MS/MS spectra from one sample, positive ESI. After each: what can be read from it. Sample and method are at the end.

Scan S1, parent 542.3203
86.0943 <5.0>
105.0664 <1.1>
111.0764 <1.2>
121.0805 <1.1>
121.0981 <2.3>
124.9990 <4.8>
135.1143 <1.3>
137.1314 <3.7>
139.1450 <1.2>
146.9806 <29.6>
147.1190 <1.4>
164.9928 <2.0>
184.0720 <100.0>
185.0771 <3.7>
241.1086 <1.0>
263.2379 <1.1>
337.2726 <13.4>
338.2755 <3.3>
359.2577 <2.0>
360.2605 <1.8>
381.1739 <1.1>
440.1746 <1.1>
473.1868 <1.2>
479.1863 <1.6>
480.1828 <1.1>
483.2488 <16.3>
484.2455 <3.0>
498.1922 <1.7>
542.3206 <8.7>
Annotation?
Tentative composition C26H50NNaO7P+. Class: Glycerophospholipids. Observed at 6.4 min.

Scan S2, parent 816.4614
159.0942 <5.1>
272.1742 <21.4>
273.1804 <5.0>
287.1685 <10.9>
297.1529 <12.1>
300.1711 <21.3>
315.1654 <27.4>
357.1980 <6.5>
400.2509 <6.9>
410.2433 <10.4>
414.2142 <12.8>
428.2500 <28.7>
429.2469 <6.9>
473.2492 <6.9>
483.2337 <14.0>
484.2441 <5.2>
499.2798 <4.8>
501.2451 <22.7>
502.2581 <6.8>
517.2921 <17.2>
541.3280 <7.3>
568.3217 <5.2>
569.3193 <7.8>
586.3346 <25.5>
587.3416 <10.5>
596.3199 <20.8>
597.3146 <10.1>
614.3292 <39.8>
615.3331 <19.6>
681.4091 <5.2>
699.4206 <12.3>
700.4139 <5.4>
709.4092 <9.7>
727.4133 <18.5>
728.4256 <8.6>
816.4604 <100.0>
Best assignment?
Tentative composition C39H62N9O10+. Observed at 4.2 min.

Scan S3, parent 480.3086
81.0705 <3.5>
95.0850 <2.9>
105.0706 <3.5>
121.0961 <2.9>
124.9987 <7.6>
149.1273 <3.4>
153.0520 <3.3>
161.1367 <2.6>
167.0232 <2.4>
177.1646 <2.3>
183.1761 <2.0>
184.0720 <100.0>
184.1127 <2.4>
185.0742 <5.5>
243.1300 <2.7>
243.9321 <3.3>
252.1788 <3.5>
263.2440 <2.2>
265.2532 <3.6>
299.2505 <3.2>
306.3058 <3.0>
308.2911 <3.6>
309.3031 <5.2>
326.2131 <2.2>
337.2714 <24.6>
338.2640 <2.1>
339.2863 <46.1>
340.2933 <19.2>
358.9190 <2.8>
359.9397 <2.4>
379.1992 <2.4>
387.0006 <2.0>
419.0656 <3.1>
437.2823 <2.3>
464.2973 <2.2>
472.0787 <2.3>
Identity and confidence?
Tentative composition C23H47NO7P+. Observed at 6.3 min.

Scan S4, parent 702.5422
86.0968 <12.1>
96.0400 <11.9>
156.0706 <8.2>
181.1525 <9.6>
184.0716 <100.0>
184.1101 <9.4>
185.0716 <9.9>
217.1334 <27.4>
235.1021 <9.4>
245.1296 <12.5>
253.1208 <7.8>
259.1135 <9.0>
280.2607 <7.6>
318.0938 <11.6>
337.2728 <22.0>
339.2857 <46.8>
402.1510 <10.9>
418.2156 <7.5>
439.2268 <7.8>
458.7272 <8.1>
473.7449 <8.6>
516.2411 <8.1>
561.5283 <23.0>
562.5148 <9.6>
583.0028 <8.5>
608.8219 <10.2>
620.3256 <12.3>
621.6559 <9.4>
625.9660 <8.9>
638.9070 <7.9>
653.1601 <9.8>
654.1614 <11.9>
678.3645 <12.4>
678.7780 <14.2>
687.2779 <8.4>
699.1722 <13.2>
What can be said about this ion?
Tentative composition C39H77NO7P+. Class: Glycerophospholipids. Observed at 5.9 min.

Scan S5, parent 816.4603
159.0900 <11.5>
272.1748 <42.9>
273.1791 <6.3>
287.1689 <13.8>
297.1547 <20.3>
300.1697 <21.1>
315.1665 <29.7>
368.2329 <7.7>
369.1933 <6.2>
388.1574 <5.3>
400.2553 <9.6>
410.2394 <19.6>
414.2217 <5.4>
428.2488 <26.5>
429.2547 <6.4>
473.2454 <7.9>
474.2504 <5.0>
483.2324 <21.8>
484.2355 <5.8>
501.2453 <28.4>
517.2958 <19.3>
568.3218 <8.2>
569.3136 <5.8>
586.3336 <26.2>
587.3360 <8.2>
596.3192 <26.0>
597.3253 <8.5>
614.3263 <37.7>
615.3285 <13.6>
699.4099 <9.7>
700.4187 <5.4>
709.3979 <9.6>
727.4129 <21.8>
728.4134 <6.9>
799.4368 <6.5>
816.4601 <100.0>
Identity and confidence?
Tentative composition C39H62N9O10+. Observed at 4.2 min.

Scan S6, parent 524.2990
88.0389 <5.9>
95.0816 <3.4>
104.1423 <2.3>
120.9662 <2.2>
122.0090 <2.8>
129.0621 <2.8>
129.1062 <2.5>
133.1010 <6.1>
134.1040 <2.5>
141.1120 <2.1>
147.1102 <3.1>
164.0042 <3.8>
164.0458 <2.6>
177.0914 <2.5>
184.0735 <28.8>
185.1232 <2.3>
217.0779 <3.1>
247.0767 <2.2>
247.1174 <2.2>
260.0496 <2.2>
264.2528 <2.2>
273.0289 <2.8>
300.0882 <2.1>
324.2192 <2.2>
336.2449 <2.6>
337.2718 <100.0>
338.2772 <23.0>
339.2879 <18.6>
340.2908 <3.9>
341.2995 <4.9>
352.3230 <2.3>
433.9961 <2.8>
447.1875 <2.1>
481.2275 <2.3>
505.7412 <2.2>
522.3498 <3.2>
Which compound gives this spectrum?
Tentatively the lipid LPS 18:1 (C24H46NO9P, [M+H]+). This scan alone may not settle the call. Observed at 6.3 min.

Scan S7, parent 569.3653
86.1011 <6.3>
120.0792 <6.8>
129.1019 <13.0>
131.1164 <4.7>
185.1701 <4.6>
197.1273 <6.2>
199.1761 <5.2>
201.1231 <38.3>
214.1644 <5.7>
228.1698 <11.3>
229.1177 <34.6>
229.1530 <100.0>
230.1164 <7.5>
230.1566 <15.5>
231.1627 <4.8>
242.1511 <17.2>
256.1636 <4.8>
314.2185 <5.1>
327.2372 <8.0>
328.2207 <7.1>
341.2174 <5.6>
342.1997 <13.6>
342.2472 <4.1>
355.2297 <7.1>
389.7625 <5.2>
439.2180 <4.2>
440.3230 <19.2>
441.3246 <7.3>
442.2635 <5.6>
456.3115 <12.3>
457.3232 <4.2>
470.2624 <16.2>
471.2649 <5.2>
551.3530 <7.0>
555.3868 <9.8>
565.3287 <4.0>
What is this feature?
Precursor loses C5H7NO3 to 440.3230. Tentative composition C27H49N6O7+. This scan alone may not settle the call. Observed at 4.6 min.

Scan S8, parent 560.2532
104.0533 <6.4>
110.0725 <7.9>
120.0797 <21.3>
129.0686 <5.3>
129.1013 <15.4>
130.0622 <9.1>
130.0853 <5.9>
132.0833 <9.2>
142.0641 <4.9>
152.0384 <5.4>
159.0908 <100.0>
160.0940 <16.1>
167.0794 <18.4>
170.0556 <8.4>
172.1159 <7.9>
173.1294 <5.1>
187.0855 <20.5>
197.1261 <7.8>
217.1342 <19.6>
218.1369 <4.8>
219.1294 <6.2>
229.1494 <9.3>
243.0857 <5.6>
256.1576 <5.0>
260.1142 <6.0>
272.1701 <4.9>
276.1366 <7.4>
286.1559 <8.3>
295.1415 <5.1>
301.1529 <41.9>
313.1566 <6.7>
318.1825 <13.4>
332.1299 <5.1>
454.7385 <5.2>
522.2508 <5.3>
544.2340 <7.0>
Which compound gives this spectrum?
C27H38N5O6S+; most likely C27H37N5O6S as [M+H]+. No structure assigned. This scan alone may not settle the call. Observed at 4.6 min.

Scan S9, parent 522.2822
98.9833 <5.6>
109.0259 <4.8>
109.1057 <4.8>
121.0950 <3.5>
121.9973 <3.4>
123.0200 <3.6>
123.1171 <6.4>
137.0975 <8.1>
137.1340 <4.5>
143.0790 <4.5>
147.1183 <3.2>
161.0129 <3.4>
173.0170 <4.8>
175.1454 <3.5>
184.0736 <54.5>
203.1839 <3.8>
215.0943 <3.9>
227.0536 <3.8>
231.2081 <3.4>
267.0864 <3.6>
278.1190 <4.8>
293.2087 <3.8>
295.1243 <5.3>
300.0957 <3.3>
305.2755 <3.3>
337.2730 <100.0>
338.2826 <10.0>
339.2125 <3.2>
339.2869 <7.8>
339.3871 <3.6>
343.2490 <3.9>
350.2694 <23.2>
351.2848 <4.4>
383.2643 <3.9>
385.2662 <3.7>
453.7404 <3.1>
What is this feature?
Probably LPS 18:2, C24H44NO9P, as [M+H]+. Observed at 6.3 min.

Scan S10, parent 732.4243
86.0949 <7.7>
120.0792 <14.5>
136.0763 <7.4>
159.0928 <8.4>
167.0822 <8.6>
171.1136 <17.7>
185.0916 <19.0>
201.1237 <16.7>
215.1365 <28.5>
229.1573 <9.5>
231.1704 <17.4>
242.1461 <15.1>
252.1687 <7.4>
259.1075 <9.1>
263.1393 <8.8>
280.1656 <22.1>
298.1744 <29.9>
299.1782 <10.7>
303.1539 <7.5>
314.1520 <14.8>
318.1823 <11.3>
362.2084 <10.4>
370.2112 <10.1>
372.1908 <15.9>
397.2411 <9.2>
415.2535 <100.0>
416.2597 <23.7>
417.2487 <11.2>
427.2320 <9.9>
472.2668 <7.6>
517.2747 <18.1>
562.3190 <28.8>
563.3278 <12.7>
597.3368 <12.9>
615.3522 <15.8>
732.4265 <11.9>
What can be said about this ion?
Tentative composition C36H58N7O9+. This scan alone may not settle the call. Observed at 4.2 min.

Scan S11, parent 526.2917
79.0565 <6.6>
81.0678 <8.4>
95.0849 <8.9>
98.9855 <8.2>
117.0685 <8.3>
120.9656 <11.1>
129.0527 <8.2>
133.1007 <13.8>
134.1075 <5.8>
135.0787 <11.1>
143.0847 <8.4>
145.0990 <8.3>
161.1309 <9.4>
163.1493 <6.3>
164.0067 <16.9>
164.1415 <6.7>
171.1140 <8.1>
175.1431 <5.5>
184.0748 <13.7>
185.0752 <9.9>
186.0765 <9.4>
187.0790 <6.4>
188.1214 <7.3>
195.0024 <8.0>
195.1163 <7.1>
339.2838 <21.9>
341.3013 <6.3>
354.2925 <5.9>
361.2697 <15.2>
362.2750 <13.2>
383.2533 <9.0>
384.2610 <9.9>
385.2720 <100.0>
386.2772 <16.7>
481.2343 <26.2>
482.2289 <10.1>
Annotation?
Precursor loses C2H8NO4P to 385.2720. Tentative composition C27H45NO7P+. Class: Glycerophospholipids. Observed at 6.5 min.

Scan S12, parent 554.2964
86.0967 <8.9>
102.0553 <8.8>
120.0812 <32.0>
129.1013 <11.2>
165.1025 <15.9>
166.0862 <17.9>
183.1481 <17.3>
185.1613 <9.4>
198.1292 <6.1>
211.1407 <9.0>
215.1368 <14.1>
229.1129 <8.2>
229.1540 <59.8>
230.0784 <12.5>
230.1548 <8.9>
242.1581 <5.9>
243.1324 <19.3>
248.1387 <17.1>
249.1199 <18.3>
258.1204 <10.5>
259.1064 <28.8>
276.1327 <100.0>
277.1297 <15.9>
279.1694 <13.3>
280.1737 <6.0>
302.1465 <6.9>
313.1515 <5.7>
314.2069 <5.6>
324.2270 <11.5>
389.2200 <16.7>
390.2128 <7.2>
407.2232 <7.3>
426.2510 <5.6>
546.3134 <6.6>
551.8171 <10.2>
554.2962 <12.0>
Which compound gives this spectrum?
Tentative composition C29H40N5O6+. Observed at 4.3 min.

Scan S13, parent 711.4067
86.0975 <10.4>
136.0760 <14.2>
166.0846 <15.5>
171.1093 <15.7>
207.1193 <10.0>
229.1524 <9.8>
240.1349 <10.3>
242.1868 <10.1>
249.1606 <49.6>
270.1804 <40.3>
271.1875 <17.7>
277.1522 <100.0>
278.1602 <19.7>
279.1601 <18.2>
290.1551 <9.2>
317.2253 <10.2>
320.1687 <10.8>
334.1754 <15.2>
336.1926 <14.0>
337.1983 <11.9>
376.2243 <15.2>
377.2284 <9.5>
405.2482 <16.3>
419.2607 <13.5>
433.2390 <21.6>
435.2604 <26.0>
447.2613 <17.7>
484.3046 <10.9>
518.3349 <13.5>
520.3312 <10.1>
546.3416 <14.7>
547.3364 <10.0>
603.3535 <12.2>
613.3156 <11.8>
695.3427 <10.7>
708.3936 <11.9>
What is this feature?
C37H55N6O8+; most likely C37H54N6O8 as [M+H]+. No structure assigned. Class: Carboxylic acids and derivatives. This scan alone may not settle the call. Observed at 4.6 min.

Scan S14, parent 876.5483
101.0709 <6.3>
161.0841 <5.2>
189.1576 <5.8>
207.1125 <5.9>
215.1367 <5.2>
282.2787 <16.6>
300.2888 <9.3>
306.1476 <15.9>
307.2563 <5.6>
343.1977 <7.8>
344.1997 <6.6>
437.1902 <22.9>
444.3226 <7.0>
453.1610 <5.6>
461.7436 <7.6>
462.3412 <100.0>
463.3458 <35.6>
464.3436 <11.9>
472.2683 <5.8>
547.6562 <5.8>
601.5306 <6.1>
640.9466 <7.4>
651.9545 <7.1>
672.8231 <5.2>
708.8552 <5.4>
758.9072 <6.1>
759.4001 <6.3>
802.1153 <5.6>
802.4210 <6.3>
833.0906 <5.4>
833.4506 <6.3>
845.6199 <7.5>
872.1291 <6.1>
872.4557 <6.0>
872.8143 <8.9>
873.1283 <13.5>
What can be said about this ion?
By mass alone: 101.0709 C4H9N2O+. No confident formula. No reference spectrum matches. Observed at 6.1 min.

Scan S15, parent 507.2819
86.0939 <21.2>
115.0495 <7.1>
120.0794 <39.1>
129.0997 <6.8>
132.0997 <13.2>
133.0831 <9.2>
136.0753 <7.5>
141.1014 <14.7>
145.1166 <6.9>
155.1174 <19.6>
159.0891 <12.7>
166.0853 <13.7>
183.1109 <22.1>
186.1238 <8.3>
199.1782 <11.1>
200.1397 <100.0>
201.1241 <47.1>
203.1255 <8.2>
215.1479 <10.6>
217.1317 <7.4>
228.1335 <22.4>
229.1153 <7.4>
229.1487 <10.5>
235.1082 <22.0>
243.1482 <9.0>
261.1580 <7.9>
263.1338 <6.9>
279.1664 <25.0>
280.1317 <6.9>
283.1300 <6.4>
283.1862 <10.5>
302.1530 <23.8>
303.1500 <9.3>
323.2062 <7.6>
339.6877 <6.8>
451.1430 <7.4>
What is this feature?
Tentative composition C25H39N4O7+. This scan alone may not settle the call. Observed at 4.2 min.

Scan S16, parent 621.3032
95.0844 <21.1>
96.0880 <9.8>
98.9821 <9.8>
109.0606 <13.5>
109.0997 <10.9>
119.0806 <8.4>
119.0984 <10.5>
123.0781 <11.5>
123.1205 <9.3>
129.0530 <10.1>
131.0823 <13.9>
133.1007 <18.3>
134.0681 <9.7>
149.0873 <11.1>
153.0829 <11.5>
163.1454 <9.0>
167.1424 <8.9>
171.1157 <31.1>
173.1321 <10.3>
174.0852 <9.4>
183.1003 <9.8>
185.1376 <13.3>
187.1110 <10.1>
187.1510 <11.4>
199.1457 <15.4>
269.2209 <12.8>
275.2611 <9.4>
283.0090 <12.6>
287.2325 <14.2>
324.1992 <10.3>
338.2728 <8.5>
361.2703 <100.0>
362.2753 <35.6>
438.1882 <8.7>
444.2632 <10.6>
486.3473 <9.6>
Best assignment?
Probably LPI 20:4, C29H49O12P, as [M+H]+. This scan alone may not settle the call. Observed at 6.2 min.

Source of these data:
Sample origin: Homo sapiens
MS platform: maXis
Extract: ethyl acetate and methanol
Method: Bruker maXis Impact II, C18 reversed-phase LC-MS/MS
Clinical group: cystic fibrosis
Material: sputum
Data set: Longitudinal CF Sputum Samples
Repository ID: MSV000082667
